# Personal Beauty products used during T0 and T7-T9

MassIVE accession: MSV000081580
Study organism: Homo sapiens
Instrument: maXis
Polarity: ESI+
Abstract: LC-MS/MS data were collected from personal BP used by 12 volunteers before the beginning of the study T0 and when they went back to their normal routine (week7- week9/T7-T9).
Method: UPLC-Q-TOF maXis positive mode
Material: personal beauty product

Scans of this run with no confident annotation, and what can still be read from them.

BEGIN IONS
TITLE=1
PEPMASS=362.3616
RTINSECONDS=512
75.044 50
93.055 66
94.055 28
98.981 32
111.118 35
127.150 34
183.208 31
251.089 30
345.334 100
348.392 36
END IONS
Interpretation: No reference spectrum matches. No formula scored well. Mass differences fit NH3 to 345.334. By mass alone: 111.118 C8H15+, 75.044 C3H7O2+.

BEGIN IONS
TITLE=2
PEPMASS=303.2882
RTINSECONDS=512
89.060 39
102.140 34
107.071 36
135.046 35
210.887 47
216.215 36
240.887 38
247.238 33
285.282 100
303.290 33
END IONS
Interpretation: Tentative composition C18H39O3+. This scan alone may not settle the call.

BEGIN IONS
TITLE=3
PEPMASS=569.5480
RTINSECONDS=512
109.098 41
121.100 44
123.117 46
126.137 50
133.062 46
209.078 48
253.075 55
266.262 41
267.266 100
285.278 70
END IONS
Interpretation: Ion formula C36H73O4+; adduct and structure open. This scan alone may not settle the call. Some main peaks are unassigned, so the spectrum may be mixed.

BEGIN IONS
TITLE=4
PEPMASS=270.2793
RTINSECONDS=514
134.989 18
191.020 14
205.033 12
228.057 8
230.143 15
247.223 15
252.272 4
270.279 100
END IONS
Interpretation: Tentative composition C17H36NO+. This scan alone may not settle the call.

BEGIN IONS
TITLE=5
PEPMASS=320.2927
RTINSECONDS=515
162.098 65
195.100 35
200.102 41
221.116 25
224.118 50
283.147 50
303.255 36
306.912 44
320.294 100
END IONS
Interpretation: Tentative composition C19H39NNaO+. This ion alone may not settle the call. Some main peaks are unassigned, so the spectrum may be mixed.

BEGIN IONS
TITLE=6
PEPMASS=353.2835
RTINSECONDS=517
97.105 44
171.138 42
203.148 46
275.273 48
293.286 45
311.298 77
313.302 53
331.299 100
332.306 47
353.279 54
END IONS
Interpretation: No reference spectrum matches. No formula scored well.

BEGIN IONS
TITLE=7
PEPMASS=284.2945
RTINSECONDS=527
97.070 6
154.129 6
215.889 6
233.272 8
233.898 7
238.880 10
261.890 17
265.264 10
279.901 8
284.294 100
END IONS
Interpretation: Tentative composition C18H38NO+.

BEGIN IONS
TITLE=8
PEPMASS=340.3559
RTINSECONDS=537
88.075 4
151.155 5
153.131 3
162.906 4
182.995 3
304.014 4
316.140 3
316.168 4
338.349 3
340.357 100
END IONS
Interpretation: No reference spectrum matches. No formula scored well. By mass alone: 88.075 C4H10NO+.

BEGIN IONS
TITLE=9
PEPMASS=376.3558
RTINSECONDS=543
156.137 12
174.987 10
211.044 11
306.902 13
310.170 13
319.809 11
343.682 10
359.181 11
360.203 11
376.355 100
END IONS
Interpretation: Tentative composition C23H47NNaO+. This ion alone may not settle the call.

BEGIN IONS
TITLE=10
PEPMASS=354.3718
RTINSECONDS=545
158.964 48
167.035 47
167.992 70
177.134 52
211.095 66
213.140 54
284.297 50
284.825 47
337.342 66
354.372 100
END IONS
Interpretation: Tentative composition C23H48NO+. This scan alone may not settle the call. Some main peaks are unassigned, so the spectrum may be mixed.

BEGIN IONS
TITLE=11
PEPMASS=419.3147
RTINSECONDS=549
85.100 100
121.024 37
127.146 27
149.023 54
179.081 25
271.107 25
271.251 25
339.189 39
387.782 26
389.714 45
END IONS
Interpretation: C26H43O4+; most likely C26H42O4 as [M+H]+. No structure assigned. Some main peaks are unassigned, so the spectrum may be mixed.

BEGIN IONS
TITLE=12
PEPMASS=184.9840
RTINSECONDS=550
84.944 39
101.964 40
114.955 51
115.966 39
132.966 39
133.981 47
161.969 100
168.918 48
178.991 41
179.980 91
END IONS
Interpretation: Reads as inorganic or metal-containing ion. This scan alone may not settle the call.

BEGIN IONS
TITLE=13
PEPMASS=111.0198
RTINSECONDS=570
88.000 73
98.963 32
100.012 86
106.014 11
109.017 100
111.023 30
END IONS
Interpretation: Tentative composition C2H8O3P+. This scan alone may not settle the call.

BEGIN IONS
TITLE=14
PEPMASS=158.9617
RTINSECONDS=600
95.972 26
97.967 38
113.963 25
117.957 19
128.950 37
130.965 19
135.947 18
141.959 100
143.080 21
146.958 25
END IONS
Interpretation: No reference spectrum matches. No formula scored well. Mass differences fit CO to 130.965, CH2O to 128.950.

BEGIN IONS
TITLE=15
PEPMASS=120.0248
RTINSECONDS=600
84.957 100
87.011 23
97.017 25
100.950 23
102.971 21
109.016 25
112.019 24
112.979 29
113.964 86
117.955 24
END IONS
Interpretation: Reads as inorganic or metal-containing ion. This scan alone may not settle the call.
